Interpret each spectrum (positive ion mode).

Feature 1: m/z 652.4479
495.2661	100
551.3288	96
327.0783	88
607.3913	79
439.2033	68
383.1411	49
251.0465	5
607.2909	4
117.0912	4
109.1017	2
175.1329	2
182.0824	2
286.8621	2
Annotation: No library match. Candidate ion formulas, none certain: C40H63NO4P+ (score 0.11, explains 93%). Neutral losses: C2H7N to 607.3913. Observed at 14.5 min.

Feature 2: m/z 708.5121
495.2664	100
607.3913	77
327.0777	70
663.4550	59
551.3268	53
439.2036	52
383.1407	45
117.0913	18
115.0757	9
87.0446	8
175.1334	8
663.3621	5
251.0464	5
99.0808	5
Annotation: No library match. No formula scored well. Neutral losses: C2H7N to 663.4550. Fragments with one fitting formula: 117.0913 C6H13O2+, 115.0757 C6H11O2+, 87.0446 C4H7O2+. Observed at 14.0 min.

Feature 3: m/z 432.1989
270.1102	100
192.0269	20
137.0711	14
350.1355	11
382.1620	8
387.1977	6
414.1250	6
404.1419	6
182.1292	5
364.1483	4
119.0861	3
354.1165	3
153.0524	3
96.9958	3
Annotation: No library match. Candidate ion formulas, none certain: C19H34N3O4S2+ (score 0.09, explains 77%). Fragments with one fitting formula: 137.0711 C7H9N2O+. Observed at 13.6 min.

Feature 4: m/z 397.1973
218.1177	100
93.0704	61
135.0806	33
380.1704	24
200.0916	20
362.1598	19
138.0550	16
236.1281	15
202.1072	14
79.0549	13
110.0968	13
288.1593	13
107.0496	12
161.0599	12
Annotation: Ion C19H29N2O7+, likely [M+NH4]+ of C19H25NO7; structure open. (p = 0.86). Observed at 13.8 min.
Peak formulas, by exact mass: 79.0549: C6H7+; 93.0704: C7H9+; 107.0496: C7H7O+; 110.0968: C7H12N+; 135.0806: C9H11O+; 138.0550: C7H8NO2+; 161.0599: C10H9O2+; 200.0916: C9H14NO4+; 202.1072: C9H16NO4+; 218.1177: C13H16NO2+; 236.1281: C13H18NO3+; 288.1593: C17H22NO3+; 362.1598: C19H24NO6+; 380.1704: C19H26NO7+

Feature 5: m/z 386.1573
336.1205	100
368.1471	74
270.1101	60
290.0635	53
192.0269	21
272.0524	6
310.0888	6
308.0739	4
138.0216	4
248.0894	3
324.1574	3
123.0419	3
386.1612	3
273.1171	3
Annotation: Ion formula probably C19H25NNaO6+. Another ion of the same compound would help confirm this. (p = 0.62). Observed at 13.6 min.
Peak formulas, by exact mass: 192.0269: C7H7NNaO4+; 270.1101: C14H17NNaO3+; 272.0524: C12H11NNaO5+; 290.0635: C12H13NNaO6+; 368.1471: C19H23NNaO5+; 386.1612: C19H25NNaO6+ (precursor)

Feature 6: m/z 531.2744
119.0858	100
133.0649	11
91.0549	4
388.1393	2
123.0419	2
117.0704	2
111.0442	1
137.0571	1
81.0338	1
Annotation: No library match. Candidate ion formulas, none certain: C28H44NaO6S+ (score 0.22, explains 94%). Fragments with one fitting formula: 119.0858 C9H11+. Observed at 13.6 min.

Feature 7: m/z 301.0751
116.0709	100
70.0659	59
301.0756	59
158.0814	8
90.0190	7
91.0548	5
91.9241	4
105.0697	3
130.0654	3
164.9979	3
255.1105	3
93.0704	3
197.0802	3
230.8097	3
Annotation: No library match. No formula scored well. Fragments with one fitting formula: 70.0659 C4H8N+. Observed at 13.9 min.

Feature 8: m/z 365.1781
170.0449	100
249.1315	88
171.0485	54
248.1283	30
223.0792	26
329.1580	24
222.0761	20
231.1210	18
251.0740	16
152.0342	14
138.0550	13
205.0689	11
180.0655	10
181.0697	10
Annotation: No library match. No formula scored well. Neutral losses: 2 H2O to 329.1580. Fragments with one fitting formula: 138.0550 C7H8NO2+. Observed at 14.1 min.

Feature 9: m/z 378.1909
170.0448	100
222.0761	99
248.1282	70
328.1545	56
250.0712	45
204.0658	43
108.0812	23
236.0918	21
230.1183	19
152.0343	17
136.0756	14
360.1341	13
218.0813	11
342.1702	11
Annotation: Ion C20H28NO6+, likely [M+H]+ of C20H27NO6; structure open. (p = 0.81). Observed at 14.2 min.
Peak formulas, by exact mass: 108.0812: C7H10N+; 136.0756: C8H10NO+; 152.0343: C7H6NO3+; 170.0448: C7H8NO4+; 204.0658: C11H10NO3+; 218.0813: C12H12NO3+; 222.0761: C11H12NO4+; 230.1183: C14H16NO2+; 236.0918: C12H14NO4+; 248.1282: C14H18NO3+; 250.0712: C12H12NO5+; 328.1545: C19H22NO4+; 342.1702: C20H24NO4+

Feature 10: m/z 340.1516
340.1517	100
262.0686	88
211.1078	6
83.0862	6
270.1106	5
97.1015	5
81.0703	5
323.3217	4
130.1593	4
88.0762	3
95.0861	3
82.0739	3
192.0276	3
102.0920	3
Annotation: Ion formula C18H23NNaO4+; adduct and structure open. Another ion of the same compound would help confirm this. Observed at 14.1 min.

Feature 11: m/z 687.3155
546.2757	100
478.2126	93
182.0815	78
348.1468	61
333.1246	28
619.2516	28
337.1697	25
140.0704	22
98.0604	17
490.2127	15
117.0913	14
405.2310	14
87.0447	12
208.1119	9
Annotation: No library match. No formula scored well. Fragments with one fitting formula: 117.0913 C6H13O2+, 98.0604 C5H8NO+, 87.0447 C4H7O2+. Observed at 14.3 min.

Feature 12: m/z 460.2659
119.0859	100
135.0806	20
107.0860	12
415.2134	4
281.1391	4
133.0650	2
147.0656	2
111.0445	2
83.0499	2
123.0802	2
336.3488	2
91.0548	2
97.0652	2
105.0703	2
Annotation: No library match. No formula scored well. Fragments with one fitting formula: 135.0806 C9H11O+, 119.0859 C9H11+, 107.0860 C8H11+. Observed at 14.6 min.

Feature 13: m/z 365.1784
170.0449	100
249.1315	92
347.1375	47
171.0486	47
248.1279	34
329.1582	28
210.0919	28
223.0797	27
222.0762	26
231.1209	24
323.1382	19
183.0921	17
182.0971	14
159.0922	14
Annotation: Ion formula probably C19H26NO6+. The selected precursor is its M+1 isotope peak. Observed at 14.5 min.

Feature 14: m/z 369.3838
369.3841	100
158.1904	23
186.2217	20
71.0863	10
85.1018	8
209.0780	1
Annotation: Likely 1-decyl-3-dodecylurea, CCCCCCCCCCCCNC(=O)NCCCCCCCCCC or a close isomer (C23H48N2O, [M+H]+). Likely class: Organic carbonic acids and derivatives. (p = 0.73). Observed at 14.2 min.
Chance of each structure for C23H48N2O [M+H]+: 1-decyl-3-dodecylurea, CCCCCCCCCCCCNC(=O)NCCCCCCCCCC (73%); other (27%)
Peak formulas, by exact mass: 71.0863: C5H11+; 85.1018: C6H13+; 158.1904: C10H24N+; 186.2217: C12H28N+; 369.3841: C23H49N2O+ (precursor)

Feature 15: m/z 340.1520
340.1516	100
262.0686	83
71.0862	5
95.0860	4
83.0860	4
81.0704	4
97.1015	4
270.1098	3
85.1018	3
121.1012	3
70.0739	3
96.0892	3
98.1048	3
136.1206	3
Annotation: Ion formula probably C18H23NNaO4+. Another ion of the same compound would help confirm this. Observed at 13.7 min.

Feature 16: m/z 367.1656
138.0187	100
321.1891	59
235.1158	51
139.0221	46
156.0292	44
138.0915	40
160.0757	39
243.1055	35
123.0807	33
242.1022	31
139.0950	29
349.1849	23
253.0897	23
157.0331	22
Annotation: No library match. No formula scored well. Fragments with one fitting formula: 138.0915 C8H12NO+, 123.0807 C8H11O+. Observed at 14.7 min.

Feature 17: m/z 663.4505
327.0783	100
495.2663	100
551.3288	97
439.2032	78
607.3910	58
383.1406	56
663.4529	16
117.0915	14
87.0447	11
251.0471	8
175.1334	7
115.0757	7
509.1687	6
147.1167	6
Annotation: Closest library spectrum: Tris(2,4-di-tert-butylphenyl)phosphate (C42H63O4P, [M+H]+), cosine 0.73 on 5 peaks; too weak to name it. No formula scored well. Neutral losses: C4H8 to 607.3910. Fragments with one fitting formula: 147.1167 C11H15+, 117.0915 C6H13O2+, 115.0757 C6H11O2+, 87.0447 C4H7O2+. Observed at 14.0 min.

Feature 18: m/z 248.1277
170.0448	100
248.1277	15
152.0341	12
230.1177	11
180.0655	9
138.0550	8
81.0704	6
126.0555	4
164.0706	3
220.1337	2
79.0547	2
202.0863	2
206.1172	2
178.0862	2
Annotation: Ion formula C14H18NO3+; adduct and structure open. Much of the strong signal is not assigned to this ion. Observed at 14.4 min.

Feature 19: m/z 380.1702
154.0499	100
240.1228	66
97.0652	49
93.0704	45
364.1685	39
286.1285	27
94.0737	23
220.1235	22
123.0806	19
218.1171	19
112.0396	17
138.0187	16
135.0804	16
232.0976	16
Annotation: Ion C19H26NO7+, likely [M+H]+ of C19H25NO7; structure open. (p = 0.89). Observed at 14.3 min.
Peak formulas, by exact mass: 93.0704: C7H9+; 97.0652: C6H9O+; 112.0396: C5H6NO2+; 123.0806: C8H11O+; 135.0804: C9H11O+; 138.0187: C6H4NO3+; 154.0499: C7H8NO3+; 218.1171: C13H16NO2+; 232.0976: C13H14NO3+; 240.1228: C12H18NO4+; 286.1285: C13H20NO6+

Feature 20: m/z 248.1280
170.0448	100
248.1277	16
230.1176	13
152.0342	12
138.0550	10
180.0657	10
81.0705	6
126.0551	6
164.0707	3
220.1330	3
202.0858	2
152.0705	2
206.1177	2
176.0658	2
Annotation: Ion formula C14H18NO3+; adduct and structure open. Much of the strong signal is not assigned to this ion. Observed at 13.9 min.

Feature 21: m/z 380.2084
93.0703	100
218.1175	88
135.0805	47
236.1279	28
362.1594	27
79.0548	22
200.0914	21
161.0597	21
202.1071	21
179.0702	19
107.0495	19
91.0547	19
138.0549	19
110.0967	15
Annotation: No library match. No formula scored well. Fragments with one fitting formula: 138.0549 C7H8NO2+, 135.0805 C9H11O+, 110.0967 C7H12N+, 107.0495 C7H7O+, 93.0703 C7H9+, 91.0547 C7H7+, 79.0548 C6H7+. Observed at 14.1 min.

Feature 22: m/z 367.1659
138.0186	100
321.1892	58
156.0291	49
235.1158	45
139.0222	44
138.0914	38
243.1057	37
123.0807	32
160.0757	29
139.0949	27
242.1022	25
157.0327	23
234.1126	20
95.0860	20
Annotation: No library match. Candidate ion formulas, none certain: C13H27N4O6S+ (score 0.09, explains 76%). Fragments with one fitting formula: 138.0914 C8H12NO+, 123.0807 C8H11O+, 95.0860 C7H11+. Observed at 14.2 min.

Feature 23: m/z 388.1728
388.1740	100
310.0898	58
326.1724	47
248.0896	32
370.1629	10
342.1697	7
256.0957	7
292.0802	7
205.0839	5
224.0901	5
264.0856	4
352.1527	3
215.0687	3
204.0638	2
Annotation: Ion C19H27NNaO6+, likely [M+Na]+ of C19H27NO6; structure open. (p = 0.97). Observed at 14.4 min.
Chance of each structure for C19H27NO6 [M+Na]+: Harzianic acid, CCCC=CC=CC(O)=C1C(=O)C(CC(O)(C(=O)O)C(C)C)N(C)C1=O (44%); CCCC=CC=CC(O)=C1C(=O)NC(CC(O)(C(=O)O)C(C)CC)C1=O (in silico) (3%); other (53%)
Peak formulas, by exact mass: 204.0638: C9H11NNaO3+; 205.0839: C10H14NaO3+; 215.0687: C11H12NaO3+; 224.0901: C9H15NNaO4+; 248.0896: C11H15NNaO4+; 256.0957: C13H15NNaO3+; 264.0856: C11H15NNaO5+; 292.0802: C12H15NNaO6+; 326.1724: C18H25NNaO3+; 370.1629: C19H25NNaO5+; 388.1740: C19H27NNaO6+ (precursor)

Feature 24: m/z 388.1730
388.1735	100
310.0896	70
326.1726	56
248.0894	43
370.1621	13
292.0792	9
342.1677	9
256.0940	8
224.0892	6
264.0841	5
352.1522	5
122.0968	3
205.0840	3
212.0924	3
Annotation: Ion C19H27NNaO6+, likely [M+Na]+ of C19H27NO6; structure open. (p = 0.97). Observed at 14.0 min.
Chance of each structure for C19H27NO6 [M+Na]+: Harzianic acid, CCCC=CC=CC(O)=C1C(=O)C(CC(O)(C(=O)O)C(C)C)N(C)C1=O (44%); CCCC=CC=CC(O)=C1C(=O)NC(CC(O)(C(=O)O)C(C)CC)C1=O (in silico) (3%); other (53%)
Peak formulas, by exact mass: 122.0968: C8H12N+; 224.0892: C9H15NNaO4+; 248.0894: C11H15NNaO4+; 256.0940: C13H15NNaO3+; 264.0841: C11H15NNaO5+; 292.0792: C12H15NNaO6+; 326.1726: C18H25NNaO3+; 342.1677: C18H25NNaO4+; 370.1621: C19H25NNaO5+; 388.1735: C19H27NNaO6+ (precursor)

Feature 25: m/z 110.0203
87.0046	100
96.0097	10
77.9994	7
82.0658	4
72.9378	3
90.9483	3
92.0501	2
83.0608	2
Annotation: Probably not a sample metabolite as such: magnesium adduct ion, MgC2H4N3O+. A better scan would help confirm this. (p = 0.90). Observed at 14.0 min.

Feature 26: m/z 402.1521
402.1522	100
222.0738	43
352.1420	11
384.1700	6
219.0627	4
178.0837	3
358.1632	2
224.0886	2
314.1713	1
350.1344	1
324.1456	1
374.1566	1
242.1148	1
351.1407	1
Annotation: Ion C19H25NNaO7+, likely [M+Na]+ of C19H25NO7; structure open. Another ion of the same compound would help confirm this. (p = 0.83). Observed at 14.6 min.
Peak formulas, by exact mass: 178.0837: C8H13NNaO2+; 219.0627: C10H12NaO4+; 222.0738: C9H13NNaO4+; 358.1632: C18H25NNaO5+; 402.1522: C19H25NNaO7+ (precursor)

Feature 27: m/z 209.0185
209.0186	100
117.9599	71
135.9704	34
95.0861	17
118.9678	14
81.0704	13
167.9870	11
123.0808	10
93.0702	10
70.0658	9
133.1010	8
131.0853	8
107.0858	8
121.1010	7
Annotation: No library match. No formula scored well. Observed at 14.1 min.

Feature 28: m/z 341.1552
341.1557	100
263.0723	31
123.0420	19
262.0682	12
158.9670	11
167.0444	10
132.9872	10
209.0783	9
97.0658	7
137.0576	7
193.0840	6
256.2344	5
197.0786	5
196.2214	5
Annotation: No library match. No formula scored well. Observed at 13.9 min.

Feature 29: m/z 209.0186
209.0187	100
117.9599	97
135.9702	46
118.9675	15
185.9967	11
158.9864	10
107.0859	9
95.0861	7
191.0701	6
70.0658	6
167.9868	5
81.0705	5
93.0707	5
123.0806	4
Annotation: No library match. No formula scored well. Observed at 13.7 min.

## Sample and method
Acquired on: Q Exactive
Run details: run type: medium control; medium: SY; extract: PBS
Study: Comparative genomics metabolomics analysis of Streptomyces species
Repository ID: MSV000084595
